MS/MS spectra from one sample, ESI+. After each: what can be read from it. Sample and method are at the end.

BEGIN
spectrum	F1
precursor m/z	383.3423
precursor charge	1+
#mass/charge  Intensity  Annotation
383.343  999  C26H43N2+ precursor
366.316  344  C26H40N+ loss of NH3
130.063  117
144.079  60
156.081  25  C11H10N+
282.279  23
95.084  21
158.096  19  C11H12N+
81.069  18
143.071  17
END
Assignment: Tentative composition C26H43N2+. The call may need more than this one scan. Confidence 0.51. Retention time: 10.0 min.

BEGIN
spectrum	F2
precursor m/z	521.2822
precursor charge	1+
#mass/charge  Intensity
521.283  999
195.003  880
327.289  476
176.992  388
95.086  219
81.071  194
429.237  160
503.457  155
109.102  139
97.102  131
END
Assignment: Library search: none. No confident formula. Fragments with one fitting formula: 109.102 C8H13+, 97.102 C7H13+, 95.086 C7H11+, 81.071 C6H9+. Retention time: 9.8 min.

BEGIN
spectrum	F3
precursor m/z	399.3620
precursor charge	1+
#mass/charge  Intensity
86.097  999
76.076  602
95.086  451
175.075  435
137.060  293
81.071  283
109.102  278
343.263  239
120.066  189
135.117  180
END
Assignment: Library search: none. No confident formula. Fragments with one fitting formula: 135.117 C10H15+, 120.066 C4H10NO3+, 109.102 C8H13+, 95.086 C7H11+, 86.097 C5H12N+, 81.071 C6H9+, 76.076 C3H10NO+. Commonly read as 86.097 (leucine or isoleucine immonium), though other structures fit. Retention time: 9.9 min.

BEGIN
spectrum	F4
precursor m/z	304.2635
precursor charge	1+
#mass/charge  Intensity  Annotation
287.237  999  C20H31O+ loss of NH3
304.264  742  C20H34NO+ precursor
203.180  635  C15H23+ loss of C5H11NO
269.227  605  C20H29+ loss of H2O + NH3
119.086  412  C9H11+ loss of C11H23NO
133.101  389  C10H13+ loss of C10H21NO
105.070  385  C8H9+ loss of C12H25NO
121.102  383  C9H13+ loss of C11H21NO
245.227  366  C18H29+ loss of C2H5NO
95.086  360  C7H11+
END
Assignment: Likely formula C20H33NO ([M+H]+, ion C20H34NO+). Confidence 0.92. Retention time: 10.0 min.

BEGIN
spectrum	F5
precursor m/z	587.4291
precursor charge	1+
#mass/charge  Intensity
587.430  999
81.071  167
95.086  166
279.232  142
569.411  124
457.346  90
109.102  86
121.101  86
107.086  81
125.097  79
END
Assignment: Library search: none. Tentative formulas, best first: C36H59O6+ 0.29. Fragments with one fitting formula: 125.097 C8H13O+, 121.101 C9H13+, 109.102 C8H13+, 107.086 C8H11+, 95.086 C7H11+, 81.071 C6H9+. Retention time: 10.1 min.

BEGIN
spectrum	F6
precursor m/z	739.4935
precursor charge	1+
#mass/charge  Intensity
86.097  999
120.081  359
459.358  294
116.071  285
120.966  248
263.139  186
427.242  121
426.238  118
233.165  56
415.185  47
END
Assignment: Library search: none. No confident formula. Fragments with one fitting formula: 120.081 C8H10N+, 116.071 C5H10NO2+, 86.097 C5H12N+. Commonly read as 120.081 (phenylalanine immonium), 86.097 (leucine or isoleucine immonium), though other structures fit. Retention time: 10.2 min.

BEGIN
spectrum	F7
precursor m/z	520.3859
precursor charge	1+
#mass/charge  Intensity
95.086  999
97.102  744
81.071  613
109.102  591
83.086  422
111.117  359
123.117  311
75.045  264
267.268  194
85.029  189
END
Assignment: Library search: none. Tentative formulas, best first: C27H54NO8+ 0.47. Fragments with one fitting formula: 123.117 C9H15+, 111.117 C8H15+, 109.102 C8H13+, 97.102 C7H13+, 95.086 C7H11+, 85.029 C4H5O2+, 83.086 C6H11+, 81.071 C6H9+, 75.045 C3H7O2+. Retention time: 10.0 min.

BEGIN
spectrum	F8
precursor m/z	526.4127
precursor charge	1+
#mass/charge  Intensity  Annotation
354.254  999  C22H32N3O+ loss of C9H20N2O
106.066  601  C7H8N+
130.159  407  C8H20N+
380.233  208
132.045  137  C8H6NO+
509.385  94  C31H49N4O2+ loss of NH3
354.303  48
225.102  42  C14H13N2O+
END
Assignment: Tentative composition C31H52N5O2+. This ion alone may not settle the call. Confidence 0.85. Retention time: 10.1 min.

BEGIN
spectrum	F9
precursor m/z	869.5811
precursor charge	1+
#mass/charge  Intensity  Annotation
244.129  999  C10H18N3O4+
86.097  341  C5H12N+
147.077  289  C5H11N2O3+
461.374  109  C28H49N2O3+
120.081  91  C8H10N+
391.198  66
130.050  64  C5H8NO3+
227.103  54  C10H15N2O4+
END
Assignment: Likely formula C47H76N6O9 ([M+H]+, ion C47H77N6O9+). Confidence 0.72. Retention time: 10.0 min.

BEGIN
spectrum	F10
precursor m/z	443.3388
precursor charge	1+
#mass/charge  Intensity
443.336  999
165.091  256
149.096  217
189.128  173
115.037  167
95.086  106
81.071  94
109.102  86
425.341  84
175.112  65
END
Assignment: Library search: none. Tentative formulas, best first: C25H47O6+ 0.27. Fragments with one fitting formula: 149.096 C10H13O+, 109.102 C8H13+, 95.086 C7H11+, 81.071 C6H9+. Retention time: 9.9 min.

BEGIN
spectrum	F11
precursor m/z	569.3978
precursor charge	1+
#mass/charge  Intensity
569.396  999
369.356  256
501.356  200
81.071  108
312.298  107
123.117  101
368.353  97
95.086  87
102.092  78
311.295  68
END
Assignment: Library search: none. No confident formula. Fragments with one fitting formula: 123.117 C9H15+, 102.092 C5H12NO+, 95.086 C7H11+, 81.071 C6H9+. Retention time: 10.2 min.

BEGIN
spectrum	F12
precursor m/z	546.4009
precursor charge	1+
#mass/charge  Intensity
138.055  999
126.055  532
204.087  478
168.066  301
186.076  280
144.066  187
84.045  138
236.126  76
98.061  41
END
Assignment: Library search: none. No confident formula. Fragments with one fitting formula: 144.066 C6H10NO3+, 138.055 C7H8NO2+, 126.055 C6H8NO2+, 84.045 C4H6NO+. Retention time: 10.2 min.

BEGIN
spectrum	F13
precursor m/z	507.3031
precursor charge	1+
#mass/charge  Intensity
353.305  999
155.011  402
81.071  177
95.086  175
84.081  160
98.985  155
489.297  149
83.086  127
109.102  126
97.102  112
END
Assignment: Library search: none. No confident formula. Fragments with one fitting formula: 109.102 C8H13+, 97.102 C7H13+, 95.086 C7H11+, 84.081 C5H10N+, 83.086 C6H11+, 81.071 C6H9+. Commonly read as 84.081 (lysine or pipecolate immonium), though other structures fit. Retention time: 10.1 min.

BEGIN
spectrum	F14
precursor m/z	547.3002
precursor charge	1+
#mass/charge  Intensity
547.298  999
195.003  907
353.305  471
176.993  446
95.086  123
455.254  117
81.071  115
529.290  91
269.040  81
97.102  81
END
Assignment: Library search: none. Tentative formulas, best first: C25H49NaO9P+ 0.68. If right, neutral C25H49O9P, [M+Na]+. Under C25H49NaO9P+: assigned ions: 529.290 C25H47NaO8P+, 455.254 C22H41NaO6P+, 353.305 C22H41O3+, 195.003 C3H9NaO6P+, 176.993 C3H7NaO5P+, 97.102 C7H13+, 95.086 C7H11+, 81.071 C6H9+. Losses from the precursor: H2O to 529.290. Retention time: 10.1 min.

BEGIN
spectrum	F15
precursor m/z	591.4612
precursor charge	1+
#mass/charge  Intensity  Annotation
276.065  999
81.071  865  C6H9+
95.086  864  C7H11+
277.217  766  C18H29O2+
107.086  497  C8H11+
109.102  472  C8H13+
93.070  470  C7H9+
97.102  435  C7H13+
147.117  428  C11H15+
121.101  425  C9H13+
END
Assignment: Ion formula C36H63O6+; adduct and structure open. Confidence 0.99. Retention time: 10.0 min.

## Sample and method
Organism: Mus musculus
Mass spectrometer: Q Exactive
Study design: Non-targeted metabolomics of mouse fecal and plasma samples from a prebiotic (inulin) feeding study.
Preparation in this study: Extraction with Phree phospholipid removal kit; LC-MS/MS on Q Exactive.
Extract: Phree phospholipid removal kit
Treatment: inulin prebiotic
Material: feces
Project: Plasma and Fecal Samples
MassIVE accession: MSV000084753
